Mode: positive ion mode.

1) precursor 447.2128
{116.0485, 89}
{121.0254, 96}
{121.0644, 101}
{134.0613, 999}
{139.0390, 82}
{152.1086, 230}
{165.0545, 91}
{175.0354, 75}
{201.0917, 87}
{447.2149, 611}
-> Ion formula C23H31N2O7+; adduct and structure open. A better scan would help confirm this. Eluted at 2.6 min.

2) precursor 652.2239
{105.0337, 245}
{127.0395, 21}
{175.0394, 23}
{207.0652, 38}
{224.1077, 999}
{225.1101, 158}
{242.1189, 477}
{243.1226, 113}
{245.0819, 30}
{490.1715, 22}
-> Ion formula probably C30H38NO15+. Eluted at 2.7 min.
Peak assignments: 105.0337 C7H5O+; 224.1077 C15H14NO+; 242.1189 C15H16NO2+

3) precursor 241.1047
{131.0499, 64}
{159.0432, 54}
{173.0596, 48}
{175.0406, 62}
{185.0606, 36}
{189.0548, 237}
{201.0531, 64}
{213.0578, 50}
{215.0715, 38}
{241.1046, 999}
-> No confident match or formula. Eluted at 2.7 min.

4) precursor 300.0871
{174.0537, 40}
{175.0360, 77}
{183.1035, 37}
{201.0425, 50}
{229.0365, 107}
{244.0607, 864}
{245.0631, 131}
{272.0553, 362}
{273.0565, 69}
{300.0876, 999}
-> C16H14NO5+; most likely C16H13NO5 as [M+H]+. No structure assigned. Eluted at 2.7 min.
Peak assignments: 174.0537 C10H8NO2+ (C6H6O3 lost); 229.0365 C12H7NO4+•; 244.0607 C13H10NO4+ (C3H4O lost); 272.0553 C14H10NO5+ (C2H4 lost); 300.0876 C16H14NO5+ (precursor)

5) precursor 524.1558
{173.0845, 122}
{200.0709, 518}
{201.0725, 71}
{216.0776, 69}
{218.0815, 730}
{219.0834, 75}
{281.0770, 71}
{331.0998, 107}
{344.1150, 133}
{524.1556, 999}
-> No confident match or formula. Eluted at 2.8 min.

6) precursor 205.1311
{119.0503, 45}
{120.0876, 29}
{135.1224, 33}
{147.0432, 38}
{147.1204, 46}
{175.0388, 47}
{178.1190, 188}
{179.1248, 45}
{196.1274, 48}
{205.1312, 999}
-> Ion formula C10H18N2NaO+; adduct and structure open. A better scan would help confirm this. Eluted at 2.8 min.

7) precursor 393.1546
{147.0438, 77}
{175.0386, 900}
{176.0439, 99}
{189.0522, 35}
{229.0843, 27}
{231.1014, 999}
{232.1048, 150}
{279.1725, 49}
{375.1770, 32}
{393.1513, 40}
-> C20H25O8+; most likely C20H24O8 as [M+H]+. No structure assigned. Class: Coumarins and derivatives. Eluted at 2.8 min.
Ranked candidates for C20H24O8 [M+H]+: 0.14 CC(C)=CCc1cc2ccc(=O)oc2cc1OC1OC(CO)C(O)C(O)C1O; 0.07 CC(C)=CCc1c(OC2(O)C(CO)OCC(O)C2O)ccc2ccc(=O)oc12; 0.05 CC(C)=CCc1ccc2oc(=O)c(OC3OC(CO)C(O)C(O)C3O)cc2c1; 0.04 CC(C)=CCc1c(OC2OC(CO)C(O)C(O)C2O)ccc2ccc(=O)oc12; 0.70 something else
Peak assignments: 147.0438 C9H7O2+; 175.0386 C10H7O3+; 231.1014 C14H15O3+ (C6H10O5 lost); 393.1513 C20H25O8+ (precursor)

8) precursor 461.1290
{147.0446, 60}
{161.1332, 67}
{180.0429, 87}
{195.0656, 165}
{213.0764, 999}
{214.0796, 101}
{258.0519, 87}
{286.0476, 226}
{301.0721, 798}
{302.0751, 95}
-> C19H25O13+; most likely C19H24O13 as [M+H]+. No structure assigned. A better scan would help confirm this. Eluted at 2.9 min.
Peak assignments: 147.0446 C9H7O2+; 161.1332 C12H17+; 195.0656 C10H11O4+; 213.0764 C10H13O5+; 301.0721 C16H13O6+ (C3H12O7 lost)

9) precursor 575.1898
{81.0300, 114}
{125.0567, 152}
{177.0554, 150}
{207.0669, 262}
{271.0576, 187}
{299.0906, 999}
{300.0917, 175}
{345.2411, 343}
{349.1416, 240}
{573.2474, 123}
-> Ion formula probably C30H32NaO10+. Eluted at 2.9 min.
Peak assignments: 81.0300 C3H6NaO+; 125.0567 C5H10NaO2+; 177.0554 C10H9O3+; 271.0576 C13H12NaO5+

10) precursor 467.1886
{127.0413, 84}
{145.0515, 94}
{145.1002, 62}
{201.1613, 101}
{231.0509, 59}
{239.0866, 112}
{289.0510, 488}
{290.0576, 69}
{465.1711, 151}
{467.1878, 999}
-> Not annotated. Eluted at 2.9 min.

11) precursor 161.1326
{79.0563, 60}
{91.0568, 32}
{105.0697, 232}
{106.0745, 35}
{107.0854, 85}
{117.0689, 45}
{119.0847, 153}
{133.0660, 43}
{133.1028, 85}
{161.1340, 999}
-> Precursor loses C3H6 to 119.0847, C4H8 to 105.0697. Low-mass fragments fit 119.0847 C9H11+, 107.0854 C8H11+, 105.0697 C8H9+. Eluted at 3.0 min.

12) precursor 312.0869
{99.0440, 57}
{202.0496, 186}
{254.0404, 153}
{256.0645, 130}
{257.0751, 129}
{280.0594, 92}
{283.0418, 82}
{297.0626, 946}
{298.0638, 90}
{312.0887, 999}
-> Ion formula probably C17H14NO5+. Eluted at 3.0 min.
Peak assignments: 99.0440 C5H7O2+; 202.0496 C11H8NO3+ (C6H6O2 lost); 280.0594 C16H10NO4+ (CH4O lost); 297.0626 C16H11NO5+•; 312.0887 C17H14NO5+ (precursor)

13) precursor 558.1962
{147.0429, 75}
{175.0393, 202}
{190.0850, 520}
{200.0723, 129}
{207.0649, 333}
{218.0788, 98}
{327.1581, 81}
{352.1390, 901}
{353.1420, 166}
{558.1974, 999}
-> Ion formula probably C28H32NO11+. Eluted at 3.0 min.
Peak assignments: 147.0429 C9H7O2+; 175.0393 C10H7O3+; 190.0850 C11H12NO2+; 207.0649 C11H11O4+; 327.1581 C20H23O4+; 352.1390 C17H22NO7+; 558.1974 C28H32NO11+ (precursor)

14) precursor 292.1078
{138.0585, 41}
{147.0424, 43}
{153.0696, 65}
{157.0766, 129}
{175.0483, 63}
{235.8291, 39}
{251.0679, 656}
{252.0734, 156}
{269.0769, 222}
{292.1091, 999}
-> Ion formula probably C17H14N3O2+. Eluted at 3.0 min.
Peak assignments: 153.0696 C12H9+ (C5H5N3O2 lost); 157.0766 C10H9N2+ (C7H5NO2 lost); 251.0679 C14H9N3O2+•; 292.1091 C17H14N3O2+ (precursor)

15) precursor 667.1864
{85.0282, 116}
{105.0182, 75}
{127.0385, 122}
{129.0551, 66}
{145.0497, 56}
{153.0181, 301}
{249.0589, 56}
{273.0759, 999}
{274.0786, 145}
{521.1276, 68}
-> [M+H]+ of C30H34O17; a weak lead is 6''-O-Malonylnaringin, CC1OC(OC2C(Oc3cc(O)c4c(c3)OC(c3ccc(O)cc3)CC4=O)OC(COC(=O)CC(=O)O)C(O)C2O)C(O)C(O)C1O or something close to it. Class: Flavonoids. Eluted at 3.0 min.
Ranked candidates for C30H34O17 [M+H]+: 0.51 6''-O-Malonylnaringin, CC1OC(OC2C(Oc3cc(O)c4c(c3)OC(c3ccc(O)cc3)CC4=O)OC(COC(=O)CC(=O)O)C(O)C2O)C(O)C(O)C1O; 0.49 something else
Peak assignments: 85.0282 C4H5O2+; 105.0182 C3H5O4+; 127.0385 C6H7O3+; 129.0551 C6H9O3+; 145.0497 C6H9O4+; 153.0181 C7H5O4+; 249.0589 C9H13O8+; 273.0759 C15H13O5+; 521.1276 C24H25O13+ (C6H10O4 lost)

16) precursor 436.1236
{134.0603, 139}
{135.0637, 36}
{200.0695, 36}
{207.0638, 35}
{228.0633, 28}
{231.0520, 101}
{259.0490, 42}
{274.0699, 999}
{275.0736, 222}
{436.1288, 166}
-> C20H22NO10+; most likely C20H21NO10 as [M+H]+. No structure assigned. Eluted at 3.0 min.
Peak assignments: 134.0603 C8H8NO+; 231.0520 C12H9NO4+•; 274.0699 C14H12NO5+ (C6H10O5 lost)

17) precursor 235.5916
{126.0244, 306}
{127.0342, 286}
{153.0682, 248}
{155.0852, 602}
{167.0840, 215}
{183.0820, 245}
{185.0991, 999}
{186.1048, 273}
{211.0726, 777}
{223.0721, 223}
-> Unknown. Eluted at 3.1 min.

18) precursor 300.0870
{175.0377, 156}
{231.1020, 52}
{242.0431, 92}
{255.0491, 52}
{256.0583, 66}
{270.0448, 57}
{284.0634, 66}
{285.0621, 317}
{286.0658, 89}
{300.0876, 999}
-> C16H14NO5+; most likely C16H13NO5 as [M+H]+. No structure assigned. Eluted at 3.2 min.

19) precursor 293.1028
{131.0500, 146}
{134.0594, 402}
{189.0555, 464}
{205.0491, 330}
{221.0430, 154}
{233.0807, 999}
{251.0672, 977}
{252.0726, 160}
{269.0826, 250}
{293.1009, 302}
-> Ion formula probably C15H17O6+. Eluted at 3.3 min.
Peak assignments: 131.0500 C9H7O+ (C6H10O5 lost); 189.0555 C11H9O3+ (C4H8O3 lost); 205.0491 C11H9O4+ (C4H8O2 lost); 221.0430 C11H9O5+ (C4H8O lost); 233.0807 C13H13O4+ (C2H4O2 lost); 293.1009 C15H17O6+ (precursor)

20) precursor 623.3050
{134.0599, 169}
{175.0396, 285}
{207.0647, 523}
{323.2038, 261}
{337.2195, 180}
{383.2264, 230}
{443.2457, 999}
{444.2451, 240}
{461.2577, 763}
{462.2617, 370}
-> Ion formula probably C32H47O12+. A better scan would help confirm this. Eluted at 3.4 min.
Peak assignments: 175.0396 C10H7O3+; 207.0647 C11H11O4+; 383.2264 C17H35O9+; 443.2457 C19H39O11+ (C13H8O lost)

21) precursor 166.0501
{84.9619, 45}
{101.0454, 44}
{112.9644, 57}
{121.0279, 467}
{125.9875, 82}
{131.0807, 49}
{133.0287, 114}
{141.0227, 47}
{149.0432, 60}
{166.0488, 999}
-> Ion formula probably C8H8NO3+. Eluted at 3.4 min.
Peak assignments: 121.0279 C7H5O2+ (CH3NO lost); 166.0488 C8H8NO3+ (precursor)

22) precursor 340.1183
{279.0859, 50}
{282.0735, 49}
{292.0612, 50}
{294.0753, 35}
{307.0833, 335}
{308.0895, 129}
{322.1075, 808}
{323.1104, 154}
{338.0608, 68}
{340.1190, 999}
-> C19H18NO5+; most likely C19H17NO5 as [M+H]+. No structure assigned. Eluted at 3.4 min.
Peak assignments: 292.0612 C17H10NO4+ (C2H8O lost); 294.0753 C17H12NO4+ (C2H6O lost); 307.0833 C18H13NO4+•; 322.1075 C19H16NO4+ (H2O lost); 340.1190 C19H18NO5+ (precursor)

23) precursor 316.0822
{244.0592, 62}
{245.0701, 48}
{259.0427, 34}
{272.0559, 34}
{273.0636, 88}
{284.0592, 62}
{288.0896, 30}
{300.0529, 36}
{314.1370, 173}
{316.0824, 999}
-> Ion formula probably C16H14NO6+. Eluted at 3.4 min.

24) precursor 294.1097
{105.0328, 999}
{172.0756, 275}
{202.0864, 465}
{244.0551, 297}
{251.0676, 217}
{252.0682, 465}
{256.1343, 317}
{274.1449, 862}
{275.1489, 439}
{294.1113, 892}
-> Ion formula probably C16H17NNaO3+. Eluted at 3.4 min.

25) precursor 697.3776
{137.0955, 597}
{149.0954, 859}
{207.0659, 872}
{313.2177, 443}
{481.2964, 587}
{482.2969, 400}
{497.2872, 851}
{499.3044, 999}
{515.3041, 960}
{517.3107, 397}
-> Ion formula probably C36H57O13+. Eluted at 3.4 min.
Peak assignments: 137.0955 C9H13O+; 149.0954 C10H13O+; 207.0659 C11H11O4+; 313.2177 C21H29O2+; 499.3044 C30H43O6+ (C6H14O7 lost); 515.3041 C23H47O12+ (C13H10O lost)

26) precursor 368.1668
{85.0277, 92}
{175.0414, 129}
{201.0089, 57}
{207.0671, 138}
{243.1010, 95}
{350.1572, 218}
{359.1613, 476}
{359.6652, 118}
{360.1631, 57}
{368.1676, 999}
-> Precursor loses H2O to 350.1572. Low-mass fragments fit 85.0277 C4H5O2+. Eluted at 3.5 min.

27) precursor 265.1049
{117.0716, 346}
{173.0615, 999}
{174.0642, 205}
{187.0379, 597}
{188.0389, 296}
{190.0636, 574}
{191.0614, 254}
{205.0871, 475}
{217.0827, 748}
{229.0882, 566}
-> Ion formula probably C12H18NaO5+. Much of the strong signal is not assigned to this ion. Eluted at 3.5 min.

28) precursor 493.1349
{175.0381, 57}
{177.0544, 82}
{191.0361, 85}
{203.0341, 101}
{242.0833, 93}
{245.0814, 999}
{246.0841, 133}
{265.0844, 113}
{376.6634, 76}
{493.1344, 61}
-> Ion formula probably C23H25O12+. Eluted at 3.5 min.
Peak assignments: 175.0381 C10H7O3+; 177.0544 C10H9O3+; 203.0341 C11H7O4+; 245.0814 C14H13O4+; 265.0844 C17H13O3+; 493.1344 C23H25O12+ (precursor)

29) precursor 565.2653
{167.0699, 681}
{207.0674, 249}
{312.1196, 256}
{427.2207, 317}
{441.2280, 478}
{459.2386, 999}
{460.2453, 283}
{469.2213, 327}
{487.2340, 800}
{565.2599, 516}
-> C29H41O11+; most likely C29H40O11 as [M+H]+. No structure assigned. Eluted at 3.5 min.
Peak assignments: 167.0699 C9H11O3+; 312.1196 C15H20O7+•; 441.2280 C26H33O6+ (C3H8O5 lost); 459.2386 C26H35O7+ (C3H6O4 lost); 460.2453 C26H36O7+•; 469.2213 C27H33O7+ (C2H8O4 lost); 487.2340 C27H35O8+ (C2H6O3 lost); 565.2599 C29H41O11+ (precursor)

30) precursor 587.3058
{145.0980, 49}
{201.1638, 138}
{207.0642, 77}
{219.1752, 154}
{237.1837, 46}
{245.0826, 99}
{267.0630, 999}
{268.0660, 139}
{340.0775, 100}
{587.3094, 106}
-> Ion formula probably C29H47O12+. A better scan would help confirm this. Eluted at 3.8 min.

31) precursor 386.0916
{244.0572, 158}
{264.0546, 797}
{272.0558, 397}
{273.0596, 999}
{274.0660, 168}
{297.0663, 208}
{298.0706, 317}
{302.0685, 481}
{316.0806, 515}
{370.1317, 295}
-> Candidate ion formulas, none certain: C16H20NO8S+ 0.15. Eluted at 3.8 min.

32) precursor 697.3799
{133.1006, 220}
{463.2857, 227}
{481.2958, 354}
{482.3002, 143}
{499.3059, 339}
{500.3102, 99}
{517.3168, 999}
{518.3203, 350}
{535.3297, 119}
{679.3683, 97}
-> Ion formula probably C36H57O13+. A better scan would help confirm this. Eluted at 3.8 min.
Peak assignments: 133.1006 C10H13+; 499.3059 C30H43O6+ (C6H14O7 lost); 517.3168 C30H45O7+ (C6H12O6 lost); 535.3297 C30H47O8+ (C6H10O5 lost); 679.3683 C36H55O12+ (H2O lost)

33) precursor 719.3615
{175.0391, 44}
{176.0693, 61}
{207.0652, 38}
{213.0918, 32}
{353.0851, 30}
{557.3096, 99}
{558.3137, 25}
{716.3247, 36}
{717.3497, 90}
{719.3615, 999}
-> Ion formula probably C36H56NaO13+. Eluted at 3.9 min.
Peak assignments: 175.0391 C10H7O3+; 207.0652 C11H11O4+; 213.0918 C14H13O2+; 719.3615 C36H56NaO13+ (precursor)

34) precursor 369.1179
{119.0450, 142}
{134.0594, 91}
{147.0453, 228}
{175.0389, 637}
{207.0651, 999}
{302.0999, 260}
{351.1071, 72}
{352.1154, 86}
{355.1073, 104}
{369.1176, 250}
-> C17H21O9+; most likely C17H20O9 as [M+H]+. No structure assigned. Eluted at 3.9 min.
Peak assignments: 175.0389 C10H7O3+ (C7H14O6 lost); 207.0651 C11H11O4+ (C6H10O5 lost); 302.0999 C13H18O8+•; 351.1071 C17H19O8+ (H2O lost); 369.1176 C17H21O9+ (precursor)

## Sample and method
Sample origin: Citrus sinensis
MS platform: maXis 4G
Study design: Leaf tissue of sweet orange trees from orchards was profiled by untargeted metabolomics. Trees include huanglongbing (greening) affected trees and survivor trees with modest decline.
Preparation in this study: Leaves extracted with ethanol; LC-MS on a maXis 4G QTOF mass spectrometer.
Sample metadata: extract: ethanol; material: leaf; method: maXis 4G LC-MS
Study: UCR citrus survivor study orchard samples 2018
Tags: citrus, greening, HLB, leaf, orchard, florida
